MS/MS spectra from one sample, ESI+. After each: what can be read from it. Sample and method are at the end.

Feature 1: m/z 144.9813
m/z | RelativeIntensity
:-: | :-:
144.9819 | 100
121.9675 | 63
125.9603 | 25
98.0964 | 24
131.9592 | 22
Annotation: Ion formula probably C2H7ClO3P+. Much of the strong signal is not assigned to this ion. RT 3.2 min.

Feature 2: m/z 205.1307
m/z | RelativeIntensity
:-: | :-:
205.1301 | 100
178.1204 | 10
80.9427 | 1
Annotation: Mass differences fit HCN to 178.1204. Ion formula probably C10H18N2NaO+. This scan alone may not settle the call. (p = 0.90). RT 3.3 min.

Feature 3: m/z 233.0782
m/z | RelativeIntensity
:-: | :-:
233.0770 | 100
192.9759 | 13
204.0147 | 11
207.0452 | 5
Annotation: Composition C11H14NaO4+; not identified further. This scan alone may not settle the call. RT 3.3 min.

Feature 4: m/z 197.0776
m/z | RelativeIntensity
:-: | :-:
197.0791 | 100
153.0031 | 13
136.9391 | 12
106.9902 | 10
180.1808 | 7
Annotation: Ion formula probably C8H14NaO4+. This scan alone may not settle the call. RT 3.3 min.

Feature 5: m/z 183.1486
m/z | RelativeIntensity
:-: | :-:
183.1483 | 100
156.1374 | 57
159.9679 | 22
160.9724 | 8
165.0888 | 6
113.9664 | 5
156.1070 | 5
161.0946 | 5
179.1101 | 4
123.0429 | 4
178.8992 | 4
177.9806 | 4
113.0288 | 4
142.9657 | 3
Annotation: Mass differences fit HCN to 156.1374. Ion C10H19N2O+, likely [M+H]+ of C10H18N2O; structure open. This scan alone may not settle the call. (p = 0.75). RT 3.3 min.

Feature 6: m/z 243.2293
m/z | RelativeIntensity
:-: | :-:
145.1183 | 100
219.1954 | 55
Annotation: Ion formula probably C15H31O2+. This scan alone may not settle the call. RT 3.4 min.

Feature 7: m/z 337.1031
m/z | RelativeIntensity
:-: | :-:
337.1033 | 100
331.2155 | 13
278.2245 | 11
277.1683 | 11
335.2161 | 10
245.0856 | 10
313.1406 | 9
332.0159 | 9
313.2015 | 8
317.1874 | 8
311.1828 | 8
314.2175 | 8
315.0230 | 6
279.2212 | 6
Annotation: Ion formula probably C18H18NaO5+. Another ion of the same compound would help confirm this. RT 3.8 min.

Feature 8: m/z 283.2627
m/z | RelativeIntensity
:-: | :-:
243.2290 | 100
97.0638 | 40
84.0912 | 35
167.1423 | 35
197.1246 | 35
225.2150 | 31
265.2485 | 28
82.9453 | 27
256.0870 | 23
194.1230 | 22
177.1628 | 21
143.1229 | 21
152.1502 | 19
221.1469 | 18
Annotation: Composition C18H35O2+; not identified further. Much of the strong signal is not assigned to this ion. RT 3.9 min.

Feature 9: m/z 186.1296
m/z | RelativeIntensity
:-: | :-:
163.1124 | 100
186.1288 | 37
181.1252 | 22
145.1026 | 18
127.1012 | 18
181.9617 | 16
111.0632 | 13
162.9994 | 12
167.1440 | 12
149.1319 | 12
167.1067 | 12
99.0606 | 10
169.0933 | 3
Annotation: Formula: undetermined. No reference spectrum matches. RT 4.0 min.

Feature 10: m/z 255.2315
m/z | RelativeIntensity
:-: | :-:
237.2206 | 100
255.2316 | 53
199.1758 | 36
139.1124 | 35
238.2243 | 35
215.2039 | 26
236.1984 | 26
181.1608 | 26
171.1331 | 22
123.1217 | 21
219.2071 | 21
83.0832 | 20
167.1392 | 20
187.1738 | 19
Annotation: Mass differences fit H2O to 237.2206. Ion C16H31O2+, likely [M+H]+ of C16H30O2; structure open. Much of the strong signal is not assigned to this ion. RT 4.0 min.

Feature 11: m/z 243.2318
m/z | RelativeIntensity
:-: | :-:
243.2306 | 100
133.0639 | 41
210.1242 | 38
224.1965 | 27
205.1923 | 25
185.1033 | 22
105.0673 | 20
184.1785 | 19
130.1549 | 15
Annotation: Ion formula probably C15H31O2+. RT 4.0 min.

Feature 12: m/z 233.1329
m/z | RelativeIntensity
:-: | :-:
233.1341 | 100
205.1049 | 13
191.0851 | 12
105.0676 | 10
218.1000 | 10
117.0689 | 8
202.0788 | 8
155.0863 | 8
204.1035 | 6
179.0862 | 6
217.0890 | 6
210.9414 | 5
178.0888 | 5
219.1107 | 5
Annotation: Mass differences fit C3H6 to 191.0851, C6H6 to 155.0863. Composition C18H17+; not identified further. This scan alone may not settle the call. RT 4.1 min.

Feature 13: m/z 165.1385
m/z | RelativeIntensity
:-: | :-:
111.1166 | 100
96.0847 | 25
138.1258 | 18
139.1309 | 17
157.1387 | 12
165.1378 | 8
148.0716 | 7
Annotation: Ion formula probably C10H17N2+. This scan alone may not settle the call. (p = 0.72). RT 4.3 min.
Possible structures for C10H16N2 [M+H]+ (probability): 2,5-diisocyano-2,5-dimethylhexane, [C-]#[N+]C(C)(C)CCC(C)(C)[N+]#[C-]: 0.22; 1,8-diisocyanooctane, [C-]#[N+]CCCCCCCC[N+]#[C-]: 0.10; 2,2,5,5-tetramethylhexanedinitrile, CC(C)(C#N)CCC(C)(C)C#N: 0.07; 2,5-diisocyano-2,4-dimethylhexane, [C-]#[N+]C(C)C(C)CC(C)(C)[N+]#[C-]: 0.03; not listed: 0.58

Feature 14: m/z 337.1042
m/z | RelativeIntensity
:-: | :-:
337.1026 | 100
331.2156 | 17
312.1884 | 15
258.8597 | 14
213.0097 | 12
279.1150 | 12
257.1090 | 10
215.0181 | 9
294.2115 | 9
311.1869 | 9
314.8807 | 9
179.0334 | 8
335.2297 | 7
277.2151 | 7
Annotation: Ion formula probably C18H18NaO5+. Another ion of the same compound would help confirm this. RT 4.3 min.

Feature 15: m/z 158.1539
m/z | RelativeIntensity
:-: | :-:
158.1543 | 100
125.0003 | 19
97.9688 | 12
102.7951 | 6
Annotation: Ion formula probably C9H20NO+. This scan alone may not settle the call. RT 4.4 min.

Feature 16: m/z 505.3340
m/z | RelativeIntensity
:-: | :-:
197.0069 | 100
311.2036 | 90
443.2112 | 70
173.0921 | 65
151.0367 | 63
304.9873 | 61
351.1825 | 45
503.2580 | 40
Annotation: Ion formula probably C24H50NaO9+. Another ion of the same compound would help confirm this. RT 4.4 min.

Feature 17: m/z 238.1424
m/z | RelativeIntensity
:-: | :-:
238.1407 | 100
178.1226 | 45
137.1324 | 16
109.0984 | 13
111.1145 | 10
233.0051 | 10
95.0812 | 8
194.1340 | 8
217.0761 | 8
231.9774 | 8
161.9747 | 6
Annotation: Mass differences fit C2H4O2 to 178.1226. Fragments with one fitting formula: 137.1324 C10H17+. Formula: undetermined. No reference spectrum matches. RT 4.4 min.

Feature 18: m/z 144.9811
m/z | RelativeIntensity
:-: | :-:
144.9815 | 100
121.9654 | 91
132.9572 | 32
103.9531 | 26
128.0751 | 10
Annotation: Ion formula probably C2H7ClO3P+. This scan alone may not settle the call. Much of the strong signal is not assigned to this ion. RT 4.5 min.

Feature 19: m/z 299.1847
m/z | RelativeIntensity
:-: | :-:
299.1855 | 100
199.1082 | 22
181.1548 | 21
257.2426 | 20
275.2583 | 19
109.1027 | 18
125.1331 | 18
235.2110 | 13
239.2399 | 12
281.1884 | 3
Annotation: Ion formula probably C16H27O5+. Another ion of the same compound would help confirm this. RT 4.6 min.

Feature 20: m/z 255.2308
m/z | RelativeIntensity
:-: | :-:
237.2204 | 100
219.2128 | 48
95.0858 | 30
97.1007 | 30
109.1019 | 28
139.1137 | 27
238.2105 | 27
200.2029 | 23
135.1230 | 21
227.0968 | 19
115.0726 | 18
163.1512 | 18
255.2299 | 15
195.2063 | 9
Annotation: Mass differences fit H2O to 237.2204. Ion C16H31O2+, likely [M+H]+ of C16H30O2; structure open. RT 4.7 min.

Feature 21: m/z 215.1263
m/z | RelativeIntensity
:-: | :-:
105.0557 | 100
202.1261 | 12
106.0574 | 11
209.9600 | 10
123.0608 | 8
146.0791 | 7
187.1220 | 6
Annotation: Ranked ion formulas (unconfirmed): C11H19O4+ (36% of fragment height). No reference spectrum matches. RT 4.7 min.

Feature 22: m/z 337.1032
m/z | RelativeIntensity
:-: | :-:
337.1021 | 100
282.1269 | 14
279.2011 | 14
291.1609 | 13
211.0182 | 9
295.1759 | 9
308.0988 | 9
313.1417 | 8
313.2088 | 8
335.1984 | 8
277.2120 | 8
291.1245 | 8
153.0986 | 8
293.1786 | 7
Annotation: Ion formula probably C18H18NaO5+. Another ion of the same compound would help confirm this. RT 4.9 min.

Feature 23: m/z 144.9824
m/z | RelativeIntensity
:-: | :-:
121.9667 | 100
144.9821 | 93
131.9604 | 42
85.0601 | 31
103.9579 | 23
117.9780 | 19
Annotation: Ion formula probably C5H2N2NaS+. This scan alone may not settle the call. Much of the strong signal is not assigned to this ion. RT 5.0 min.

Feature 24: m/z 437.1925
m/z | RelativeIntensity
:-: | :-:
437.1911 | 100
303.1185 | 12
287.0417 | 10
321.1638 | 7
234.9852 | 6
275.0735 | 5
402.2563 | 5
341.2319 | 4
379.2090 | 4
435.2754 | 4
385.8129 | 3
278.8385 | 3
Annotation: Ion formula probably C24H30NaO6+. This scan alone may not settle the call. RT 5.2 min.

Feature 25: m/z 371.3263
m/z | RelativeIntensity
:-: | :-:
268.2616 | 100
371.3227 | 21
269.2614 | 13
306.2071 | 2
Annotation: Ion formula probably C21H43N2O3+. (p = 0.77). RT 5.2 min.

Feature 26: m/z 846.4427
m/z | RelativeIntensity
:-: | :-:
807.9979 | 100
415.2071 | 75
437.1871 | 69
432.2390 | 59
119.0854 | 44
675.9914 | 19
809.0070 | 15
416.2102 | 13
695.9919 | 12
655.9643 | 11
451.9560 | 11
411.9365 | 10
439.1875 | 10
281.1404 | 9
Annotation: Ion C48H64NO12+, likely [2M+NH4]+ of C24H30O6; structure open. Another ion of the same compound would help confirm this. (p = 0.80). RT 5.2 min.

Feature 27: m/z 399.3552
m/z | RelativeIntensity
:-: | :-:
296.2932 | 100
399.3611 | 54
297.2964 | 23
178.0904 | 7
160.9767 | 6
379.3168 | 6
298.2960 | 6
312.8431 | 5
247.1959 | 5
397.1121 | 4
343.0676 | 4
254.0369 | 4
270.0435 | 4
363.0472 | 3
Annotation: Ion C23H47N2O3+, likely [M+H]+ of C23H46N2O3; structure open. This scan alone may not settle the call. (p = 0.83). RT 5.8 min.
Possible structures for C23H46N2O3 [M+H]+ (probability): pendecamaine, CCCCCCCCCCCCCCCC(=O)NCCC[N+](C)(C)CC(=O)[O-]: 0.39; not listed: 0.61

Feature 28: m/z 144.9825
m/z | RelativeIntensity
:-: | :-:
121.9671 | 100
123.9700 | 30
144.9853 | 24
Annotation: Ion formula probably C5H2N2NaS+. This scan alone may not settle the call. Much of the strong signal is not assigned to this ion. RT 6.0 min.

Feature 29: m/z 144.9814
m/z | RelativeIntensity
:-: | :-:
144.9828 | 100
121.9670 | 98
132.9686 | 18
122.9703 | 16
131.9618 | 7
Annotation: Likely inorganic or metal-containing ion. (p = 0.80). RT 6.1 min.

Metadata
Acquired on: maXis
Run type: blank
Project: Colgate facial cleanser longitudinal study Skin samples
Keywords: Facial cleanser, skin, temporal
Accession: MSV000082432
